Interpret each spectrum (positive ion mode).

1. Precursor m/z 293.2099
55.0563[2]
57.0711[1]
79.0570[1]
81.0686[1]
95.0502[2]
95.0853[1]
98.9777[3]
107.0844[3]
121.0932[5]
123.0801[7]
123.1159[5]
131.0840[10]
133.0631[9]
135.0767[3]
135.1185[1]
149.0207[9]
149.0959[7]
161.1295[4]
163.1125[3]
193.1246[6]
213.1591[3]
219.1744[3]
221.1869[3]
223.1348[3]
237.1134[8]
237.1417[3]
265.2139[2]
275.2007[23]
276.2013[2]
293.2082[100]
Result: C18H29O3+; most likely C18H28O3 as [M+H]+. No structure assigned. It comes off at 1.2 min.

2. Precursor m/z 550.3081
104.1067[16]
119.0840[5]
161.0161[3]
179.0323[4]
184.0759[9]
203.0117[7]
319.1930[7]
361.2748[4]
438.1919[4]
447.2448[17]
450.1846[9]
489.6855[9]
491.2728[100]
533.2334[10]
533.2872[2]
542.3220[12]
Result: Tentative formulas, best first: C32H44N3O3S+ (score 0.10, explains 69%). By mass alone: 104.1067 C5H14NO+. It comes off at 1.4 min.

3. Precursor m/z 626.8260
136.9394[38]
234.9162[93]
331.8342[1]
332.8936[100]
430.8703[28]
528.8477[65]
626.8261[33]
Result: Likely inorganic or metal-containing ion. Estimated probability 0.80. It comes off at 0.4 min.

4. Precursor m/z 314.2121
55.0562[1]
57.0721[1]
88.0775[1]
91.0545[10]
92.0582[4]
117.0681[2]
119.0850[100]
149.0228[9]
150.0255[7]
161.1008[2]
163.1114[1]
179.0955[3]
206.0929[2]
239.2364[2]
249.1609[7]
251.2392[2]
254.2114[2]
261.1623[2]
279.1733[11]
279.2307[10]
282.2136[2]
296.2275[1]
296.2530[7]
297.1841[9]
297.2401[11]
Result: Tentative formulas, best first: C20H28NO2+ (score 0.47, explains 43%). Mass differences fit H2O + NH3 to 279.1733. By mass alone: 119.0850 C9H11+, 91.0545 C7H7+. It comes off at 1.3 min.

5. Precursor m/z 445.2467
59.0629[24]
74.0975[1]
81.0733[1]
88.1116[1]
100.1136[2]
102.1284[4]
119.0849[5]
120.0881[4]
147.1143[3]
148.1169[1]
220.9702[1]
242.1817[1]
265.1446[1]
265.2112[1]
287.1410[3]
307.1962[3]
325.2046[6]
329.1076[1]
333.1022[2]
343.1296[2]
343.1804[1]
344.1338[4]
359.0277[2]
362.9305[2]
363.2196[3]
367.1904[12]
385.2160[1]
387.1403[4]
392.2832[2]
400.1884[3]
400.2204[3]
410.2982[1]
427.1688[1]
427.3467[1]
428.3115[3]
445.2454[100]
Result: Mass differences fit C2H7N to 400.1884. By mass alone: 119.0849 C9H11+. It comes off at 0.9 min.

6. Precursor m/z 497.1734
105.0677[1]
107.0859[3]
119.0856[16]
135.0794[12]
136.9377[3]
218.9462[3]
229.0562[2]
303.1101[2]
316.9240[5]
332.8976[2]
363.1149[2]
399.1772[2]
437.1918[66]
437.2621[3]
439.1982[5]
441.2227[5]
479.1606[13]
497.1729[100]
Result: Tentative formulas, best first: C26H29N2O6S+ (score 0.50, explains 71%). If C26H29N2O6S+: assigned ions: 479.1606 C26H27N2O5S+, 437.1918 C26H29O6+, 135.0794 C9H11O+, 119.0856 C9H11+, 107.0859 C8H11+. Mass differences fit H2O to 479.1606. It comes off at 0.6 min.

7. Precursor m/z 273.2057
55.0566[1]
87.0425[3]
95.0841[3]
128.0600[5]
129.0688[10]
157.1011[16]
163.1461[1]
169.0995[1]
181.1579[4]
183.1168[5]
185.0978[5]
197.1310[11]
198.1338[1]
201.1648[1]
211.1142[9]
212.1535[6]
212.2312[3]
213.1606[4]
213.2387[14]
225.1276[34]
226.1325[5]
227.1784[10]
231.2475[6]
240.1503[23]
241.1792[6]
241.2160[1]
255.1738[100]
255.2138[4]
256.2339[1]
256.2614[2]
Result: No confident match or formula. It comes off at 1.3 min.

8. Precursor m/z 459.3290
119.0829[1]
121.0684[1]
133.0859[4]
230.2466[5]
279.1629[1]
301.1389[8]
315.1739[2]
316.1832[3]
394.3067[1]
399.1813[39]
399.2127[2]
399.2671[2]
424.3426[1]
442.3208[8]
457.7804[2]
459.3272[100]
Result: Best ion formula, uncertain: C23H48NaO7+. This ion alone may not settle the call. It comes off at 1.4 min.

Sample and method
Sample origin: Ovis aries
Treatment: gestational BPA
Material: plasma
Dose: medium
Data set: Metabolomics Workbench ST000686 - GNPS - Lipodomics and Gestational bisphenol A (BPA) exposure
Keywords: Metabolomics Workbench, ST000686, MS analysis
